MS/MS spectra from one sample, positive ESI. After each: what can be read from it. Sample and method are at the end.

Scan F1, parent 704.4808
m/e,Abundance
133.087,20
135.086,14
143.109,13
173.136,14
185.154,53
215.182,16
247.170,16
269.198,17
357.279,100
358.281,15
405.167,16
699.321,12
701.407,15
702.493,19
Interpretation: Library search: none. No formula scored well. It comes off at 5.3 min.

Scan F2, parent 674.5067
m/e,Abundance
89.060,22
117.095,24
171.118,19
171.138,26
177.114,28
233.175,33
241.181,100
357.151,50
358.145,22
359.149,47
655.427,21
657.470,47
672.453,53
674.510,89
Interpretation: Tentative composition C33H72NO12+. A better scan would help confirm this. It comes off at 5.3 min.

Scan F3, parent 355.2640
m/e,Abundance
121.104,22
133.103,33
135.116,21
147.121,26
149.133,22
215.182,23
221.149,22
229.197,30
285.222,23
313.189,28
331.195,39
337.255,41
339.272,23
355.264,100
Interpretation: Tentative composition C24H35O2+. A better scan would help confirm this. It comes off at 5.4 min.

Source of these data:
Organism or sample type: Homo sapiens
MS platform: maXis impact HD
Material: stool (fecal swab)
Method: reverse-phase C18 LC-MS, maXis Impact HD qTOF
Extract: 90% ethanol-water
Project: American Gut Phase 1 - Metabolomics
